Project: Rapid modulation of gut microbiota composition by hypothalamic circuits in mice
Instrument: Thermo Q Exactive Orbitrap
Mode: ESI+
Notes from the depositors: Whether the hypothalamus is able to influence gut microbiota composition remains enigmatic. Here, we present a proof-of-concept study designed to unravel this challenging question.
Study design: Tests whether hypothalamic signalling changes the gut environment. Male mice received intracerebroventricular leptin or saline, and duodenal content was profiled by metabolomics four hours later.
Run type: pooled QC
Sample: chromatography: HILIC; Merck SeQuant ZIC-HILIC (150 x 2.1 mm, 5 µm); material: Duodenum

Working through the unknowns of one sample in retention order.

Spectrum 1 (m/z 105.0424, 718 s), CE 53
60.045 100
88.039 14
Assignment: Best ion formula, uncertain: C4H6N2Na+. Another ion of the same compound would help confirm this. Some main peaks are unassigned, so the spectrum may be mixed.

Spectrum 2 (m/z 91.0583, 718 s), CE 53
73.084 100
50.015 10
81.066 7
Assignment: Composition C3H8NO2+; not identified further. What was isolated is the M+1 isotope of that ion. The spectrum may be mixed.

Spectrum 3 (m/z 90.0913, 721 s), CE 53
72.081 100 C4H10N+ (H2O lost)
90.091 55 C4H12NO+ (precursor)
70.065 11
57.058 3
Assignment: Likely Dimethylethanolamine, CN(C)CCO (C4H11NO, [M+H]+). The spectrum may be mixed.
Structure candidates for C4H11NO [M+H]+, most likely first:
Dimethylethanolamine, CN(C)CCO, p=77%
not listed, p=23%

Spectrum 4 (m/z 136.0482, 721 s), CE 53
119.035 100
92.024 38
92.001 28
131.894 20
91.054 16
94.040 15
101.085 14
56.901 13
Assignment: By mass alone: 94.040 C4H4N3+, 92.024 C4H2N3+. Formula: undetermined. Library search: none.

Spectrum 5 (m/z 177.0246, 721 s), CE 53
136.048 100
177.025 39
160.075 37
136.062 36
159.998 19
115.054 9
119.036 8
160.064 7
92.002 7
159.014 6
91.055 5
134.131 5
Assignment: Mass differences fit NH3 to 159.998. By mass alone: 119.036 C5H3N4+, 115.054 C9H7+. Formula: undetermined. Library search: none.

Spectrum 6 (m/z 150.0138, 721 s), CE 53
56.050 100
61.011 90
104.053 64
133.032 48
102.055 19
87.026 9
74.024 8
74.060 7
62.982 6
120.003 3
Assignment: Formula: undetermined. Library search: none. The spectrum may be mixed.

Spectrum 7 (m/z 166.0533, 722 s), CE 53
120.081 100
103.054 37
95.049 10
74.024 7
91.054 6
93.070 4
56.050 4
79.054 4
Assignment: Best ion formula, uncertain: C5H12NO3S+. Some main peaks are unassigned, so the spectrum may be mixed. The spectrum may be mixed.

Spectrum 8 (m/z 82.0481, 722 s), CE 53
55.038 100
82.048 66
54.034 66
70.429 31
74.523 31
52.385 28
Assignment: Composition C4H5N2+; not identified further. What was isolated is the M+1 isotope of that ion.

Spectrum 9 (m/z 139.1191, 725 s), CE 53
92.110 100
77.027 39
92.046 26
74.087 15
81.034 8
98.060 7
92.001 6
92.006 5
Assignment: Formula: undetermined. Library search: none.

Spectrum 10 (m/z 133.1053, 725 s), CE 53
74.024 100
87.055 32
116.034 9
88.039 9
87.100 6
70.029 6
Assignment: Likely formula C6H13NO2 ([M+H]+, ion C6H14NO2+). What was isolated is the M+1 isotope of that ion. The spectrum may be mixed.

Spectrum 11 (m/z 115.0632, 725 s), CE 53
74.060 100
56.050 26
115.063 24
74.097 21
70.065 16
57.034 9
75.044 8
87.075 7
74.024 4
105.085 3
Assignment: By mass alone: 75.044 C3H7O2+, 74.060 C3H8NO+, 70.065 C4H8N+, 57.034 C3H5O+, 56.050 C3H6N+. Formula: undetermined. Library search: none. The spectrum may be mixed.

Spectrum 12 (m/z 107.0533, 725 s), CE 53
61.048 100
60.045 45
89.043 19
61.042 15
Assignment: Composition C3H8NO3+; not identified further. What was isolated is the M+1 isotope of that ion.

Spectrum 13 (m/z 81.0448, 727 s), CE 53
54.034 100 C3H4N+ (HCN lost)
81.045 56 C4H5N2+ (precursor)
53.998 39
Assignment: Likely formula C4H4N2 ([M+H]+, ion C4H5N2+).
Structure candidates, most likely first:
Pyrimidine, c1cncnc1 as [M+H]+, p=34%
1H-imidazol-5-ylmethanol, OCc1cnc[nH]1 as [M+H-H2O]+, p=7%
Pyrazine, c1cnccn1 as [M+H]+, p=3%
not listed, p=56%

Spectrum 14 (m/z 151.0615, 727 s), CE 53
151.062 100 C6H7N4O+ (precursor)
63.048 23
110.035 11 C4H4N3O+ (C2H3N lost)
133.051 6 C6H5N4+ (H2O lost)
55.029 5 C2H3N2+ (C4H4N2O lost)
94.040 5 C4H4N3+ (C2H3NO lost)
110.057 5
82.040 5 C3H4N3+ (C3H3NO lost)
92.046 3
69.045 3 C3H5N2+ (C3H2N2O lost)
106.040 3 C5H4N3+ (CH3NO lost)
67.029 3 C3H3N2+ (C3H4N2O lost)
110.027 3
124.051 2 C5H6N3O+ (HCN lost)
Assignment: Composition C6H7N4O+; not identified further.

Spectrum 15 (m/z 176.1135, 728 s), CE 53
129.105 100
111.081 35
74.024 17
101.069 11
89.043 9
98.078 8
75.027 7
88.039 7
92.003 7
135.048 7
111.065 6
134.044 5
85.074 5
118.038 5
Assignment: Formula: undetermined. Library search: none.
